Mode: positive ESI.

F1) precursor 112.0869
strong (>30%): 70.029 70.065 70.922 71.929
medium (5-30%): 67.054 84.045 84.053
Ion formula C5H10N3+; adduct and structure open. Much of the strong signal is not assigned to this ion.

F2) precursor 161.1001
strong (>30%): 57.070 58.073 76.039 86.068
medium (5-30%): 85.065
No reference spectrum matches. Formula: undetermined. Losses from the precursor: C2H5NO2 to 86.068. Fragments with one fitting formula: 85.065 C5H9O+, 57.070 C4H9+.

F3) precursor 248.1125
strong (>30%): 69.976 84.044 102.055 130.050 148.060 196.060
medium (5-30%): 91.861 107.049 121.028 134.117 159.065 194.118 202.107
Tentatively 2-[(2-methylpropan-2-yl)oxycarbonylamino]pentanedioic acid, CC(C)(C)OC(=O)NC(CCC(=O)O)C(=O)O (C10H17NO6, [M+H]+). Likely class: Carboxylic acids and derivatives.
Candidates for C10H17NO6 [M+H]+, with the chance of each: 2-[(2-methylpropan-2-yl)oxycarbonylamino]pentanedioic acid, CC(C)(C)OC(=O)NC(CCC(=O)O)C(=O)O (58%); something else (42%)
Assigned peaks: 84.044: C4H6NO+; 102.055: C4H8NO2+; 107.049: C7H7O+; 121.028: C7H5O2+; 130.050: C5H8NO3+; 134.117: C6H16NO2+; 148.060: C5H10NO4+; 159.065: C7H11O4+ loss of C3H7NO2; 196.060: C9H10NO4+ loss of CH8O2; 202.107: C9H16NO4+ loss of CH2O2

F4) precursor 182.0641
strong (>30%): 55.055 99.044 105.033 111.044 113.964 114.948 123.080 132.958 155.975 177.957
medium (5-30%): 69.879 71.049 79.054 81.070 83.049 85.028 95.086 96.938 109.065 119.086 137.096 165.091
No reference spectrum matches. Formula: undetermined. Fragments with one fitting formula: 123.080 C8H11O+, 119.086 C9H11+, 109.065 C7H9O+, 95.086 C7H11+, 81.070 C6H9+, 79.054 C6H7+, 71.049 C4H7O+, 55.055 C4H7+.

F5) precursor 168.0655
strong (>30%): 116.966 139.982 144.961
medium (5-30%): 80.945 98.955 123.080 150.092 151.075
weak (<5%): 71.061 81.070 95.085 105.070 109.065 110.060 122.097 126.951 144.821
Tentative composition C8H10NO3+. Much of the strong signal is not assigned to this ion.

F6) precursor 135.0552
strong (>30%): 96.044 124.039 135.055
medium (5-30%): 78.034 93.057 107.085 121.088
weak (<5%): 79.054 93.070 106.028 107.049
Tentative composition C7H7N2O+.
Candidates for C7H6N2O [M+H]+, with the chance of each: N-methylidenepyridine-2-carboxamide, C=NC(=O)c1ccccn1 (14%); 2-imino-1-pyridin-2-ylethanone, N=CC(=O)c1ccccn1 (13%); imidazo[1,5-a]pyridin-1-ol, Oc1ncn2ccccc12 (3%); something else (70%)
Assigned peaks: 78.034: C5H4N+ loss of C2H3NO; 93.057: C6H7N+•; 96.044: C5H6NO+ loss of C2HN; 135.055: precursor

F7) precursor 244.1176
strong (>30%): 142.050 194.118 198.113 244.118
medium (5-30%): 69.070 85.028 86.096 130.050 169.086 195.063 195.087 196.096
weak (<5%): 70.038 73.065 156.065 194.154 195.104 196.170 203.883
Tentative composition C11H18NO5+.

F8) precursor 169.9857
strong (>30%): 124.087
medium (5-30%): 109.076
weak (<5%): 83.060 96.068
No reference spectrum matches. Formula: undetermined.

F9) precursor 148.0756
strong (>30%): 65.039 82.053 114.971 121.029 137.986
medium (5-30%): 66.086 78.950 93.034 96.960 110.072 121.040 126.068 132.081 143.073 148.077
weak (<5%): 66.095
Tentative composition C9H10NO+. Much of the strong signal is not assigned to this ion.

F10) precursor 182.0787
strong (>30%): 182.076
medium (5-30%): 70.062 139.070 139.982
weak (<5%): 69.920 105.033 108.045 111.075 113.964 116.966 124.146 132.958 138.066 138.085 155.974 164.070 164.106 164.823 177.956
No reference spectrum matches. Formula: undetermined. Fragments with one fitting formula: 138.066 C6H8N3O+, 108.045 C6H6NO+.

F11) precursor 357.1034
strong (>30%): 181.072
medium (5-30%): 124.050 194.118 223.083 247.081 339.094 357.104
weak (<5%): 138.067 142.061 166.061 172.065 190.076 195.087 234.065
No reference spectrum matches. Candidate ion formulas, none certain: C13H17N4O8+, score 0.82. If right, neutral C13H16N4O8, [M+H]+. Under C13H17N4O8+: assigned ions: 339.094 C13H15N4O7+, 223.083 C9H11N4O3+, 195.087 C8H11N4O2+, 194.118 C11H16NO2+, 181.072 C7H9N4O2+, 124.050 C5H6N3O+. Losses from the precursor: C6H8O6 to 181.072.

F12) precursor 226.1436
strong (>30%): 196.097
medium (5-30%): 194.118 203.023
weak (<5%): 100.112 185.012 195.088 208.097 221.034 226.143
Tentative composition C12H20NO3+.
Assigned peaks: 100.112: C6H14N+; 194.118: C11H16NO2+ loss of CH4O; 196.097: C10H14NO3+ loss of C2H6; 226.143: precursor

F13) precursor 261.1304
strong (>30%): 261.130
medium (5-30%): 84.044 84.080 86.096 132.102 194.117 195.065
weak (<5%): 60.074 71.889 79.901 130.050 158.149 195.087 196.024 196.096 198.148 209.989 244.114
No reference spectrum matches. Formula: undetermined. Fragments with one fitting formula: 86.096 C5H12N+, 84.080 C5H10N+, 84.044 C4H6NO+.

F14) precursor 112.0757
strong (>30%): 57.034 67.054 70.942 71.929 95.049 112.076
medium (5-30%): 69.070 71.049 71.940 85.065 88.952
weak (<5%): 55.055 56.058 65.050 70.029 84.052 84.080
Tentative composition C6H10NO+.
Assigned peaks: 57.034: C3H5O+ loss of C3H5N; 67.054: C5H7+ loss of CH3NO; 69.070: C5H9+ loss of HNCO; 71.049: C4H7O+ loss of C2H3N; 85.065: C5H9O+ loss of HCN; 95.049: C6H7O+ loss of NH3; 112.076: precursor

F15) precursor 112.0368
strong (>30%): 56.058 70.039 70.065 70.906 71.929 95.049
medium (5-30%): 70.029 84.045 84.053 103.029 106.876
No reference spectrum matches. Formula: undetermined. Fragments with one fitting formula: 70.039 C2H4N3+, 70.029 C3H4NO+.

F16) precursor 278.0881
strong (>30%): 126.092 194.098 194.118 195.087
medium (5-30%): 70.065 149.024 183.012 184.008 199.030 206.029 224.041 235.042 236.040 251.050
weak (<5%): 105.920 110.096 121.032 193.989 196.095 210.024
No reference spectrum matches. Formula: undetermined. Losses from the precursor: C3H6 to 236.040. Fragments with one fitting formula: 70.065 C4H8N+.

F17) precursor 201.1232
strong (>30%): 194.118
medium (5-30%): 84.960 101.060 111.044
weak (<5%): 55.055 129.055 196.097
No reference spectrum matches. Formula: undetermined. Fragments with one fitting formula: 111.044 C6H7O2+, 101.060 C5H9O2+.

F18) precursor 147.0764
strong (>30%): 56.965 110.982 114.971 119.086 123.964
Tentative composition C5H11N2O3+. Much of the strong signal is not assigned to this ion.

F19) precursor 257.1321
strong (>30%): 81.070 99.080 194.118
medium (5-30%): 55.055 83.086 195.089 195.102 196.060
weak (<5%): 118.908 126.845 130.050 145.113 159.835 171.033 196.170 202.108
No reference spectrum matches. Candidate ion formulas, none certain: C12H21N2O2S+, score 0.42. Fragments with one fitting formula: 83.086 C6H11+, 81.070 C6H9+, 55.055 C4H7+.

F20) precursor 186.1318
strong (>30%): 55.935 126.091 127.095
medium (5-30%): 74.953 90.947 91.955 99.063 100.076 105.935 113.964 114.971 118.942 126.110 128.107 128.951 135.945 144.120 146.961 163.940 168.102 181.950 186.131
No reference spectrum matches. Formula: undetermined. Losses from the precursor: C2H2O to 144.120, C2H4O2 to 126.110.

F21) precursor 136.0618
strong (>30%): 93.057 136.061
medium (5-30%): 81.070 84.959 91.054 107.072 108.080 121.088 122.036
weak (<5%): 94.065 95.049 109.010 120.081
Tentative composition C5H6N5+. The call may need more than this one scan.

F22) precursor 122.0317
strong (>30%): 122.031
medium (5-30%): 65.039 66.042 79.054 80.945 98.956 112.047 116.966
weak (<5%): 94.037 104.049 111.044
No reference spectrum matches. Formula: undetermined. Losses from the precursor: CO to 94.037.
